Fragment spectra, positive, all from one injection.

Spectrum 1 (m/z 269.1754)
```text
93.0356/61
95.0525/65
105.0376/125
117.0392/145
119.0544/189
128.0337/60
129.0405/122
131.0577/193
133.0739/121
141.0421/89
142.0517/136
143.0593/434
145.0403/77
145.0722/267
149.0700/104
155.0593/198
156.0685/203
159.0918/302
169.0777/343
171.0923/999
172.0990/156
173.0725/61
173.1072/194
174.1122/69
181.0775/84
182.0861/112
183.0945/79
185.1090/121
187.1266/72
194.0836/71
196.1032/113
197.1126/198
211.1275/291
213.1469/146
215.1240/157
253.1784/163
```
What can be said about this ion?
By mass alone: 173.1072 C11H13N2+, 159.0918 C10H11N2+. It comes off at 3.9 min.

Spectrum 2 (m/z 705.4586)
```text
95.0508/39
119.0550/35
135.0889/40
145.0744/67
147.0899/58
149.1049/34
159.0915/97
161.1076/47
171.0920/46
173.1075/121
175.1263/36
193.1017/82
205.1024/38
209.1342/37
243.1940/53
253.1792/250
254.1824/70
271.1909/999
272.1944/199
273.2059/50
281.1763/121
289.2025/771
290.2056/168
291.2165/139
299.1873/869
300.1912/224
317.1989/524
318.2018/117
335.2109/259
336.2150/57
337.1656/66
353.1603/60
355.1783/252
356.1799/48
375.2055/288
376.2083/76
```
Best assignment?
By mass alone: 173.1075 C11H13N2+, 159.0915 C10H11N2+. It comes off at 3.9 min.

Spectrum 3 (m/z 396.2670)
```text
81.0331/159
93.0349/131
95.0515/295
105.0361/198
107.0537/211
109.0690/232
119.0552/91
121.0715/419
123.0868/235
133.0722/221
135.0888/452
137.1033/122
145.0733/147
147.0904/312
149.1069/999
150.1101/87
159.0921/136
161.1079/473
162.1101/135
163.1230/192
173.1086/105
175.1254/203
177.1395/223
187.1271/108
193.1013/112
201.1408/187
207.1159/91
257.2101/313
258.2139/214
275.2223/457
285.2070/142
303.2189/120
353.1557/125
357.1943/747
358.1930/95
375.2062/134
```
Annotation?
By mass alone: 163.1230 C10H15N2+, 159.0921 C10H11N2+, 149.1069 C9H13N2+, 81.0331 C5H5O+. It comes off at 4.3 min.

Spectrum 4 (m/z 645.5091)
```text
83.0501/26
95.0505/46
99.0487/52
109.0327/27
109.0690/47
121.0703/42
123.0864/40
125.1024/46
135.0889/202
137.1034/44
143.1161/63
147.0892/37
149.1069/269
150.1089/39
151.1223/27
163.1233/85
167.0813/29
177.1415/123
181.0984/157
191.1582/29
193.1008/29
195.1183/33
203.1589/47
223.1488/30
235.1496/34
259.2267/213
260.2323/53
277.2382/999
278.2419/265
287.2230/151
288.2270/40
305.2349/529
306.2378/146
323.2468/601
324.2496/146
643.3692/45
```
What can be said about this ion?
By mass alone: 163.1233 C10H15N2+, 149.1069 C9H13N2+. It comes off at 4.9 min.

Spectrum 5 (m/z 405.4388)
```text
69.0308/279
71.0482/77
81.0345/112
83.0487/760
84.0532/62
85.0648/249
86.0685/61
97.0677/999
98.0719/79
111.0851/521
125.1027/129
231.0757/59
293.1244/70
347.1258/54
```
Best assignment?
By mass alone: 85.0648 C5H9O+, 83.0487 C5H7O+. It comes off at 8.0 min.

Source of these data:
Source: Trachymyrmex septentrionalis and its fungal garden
Acquired on: impact HD
Study design: Extracts of Trachymyrmex septentrionalis fungus gardens were collected on sampling trips in New Jersey (2017) and North Carolina (2019) and profiled by LC-MS/MS. The design is observational, comparing sampling region and garden chamber, with blanks, QC and standards included.
Extract: dichloromethane:methanol 2:1
Latitude and longitude as deposited: 39.87 N, 74.53 W
Material: fungus garden
Dataset: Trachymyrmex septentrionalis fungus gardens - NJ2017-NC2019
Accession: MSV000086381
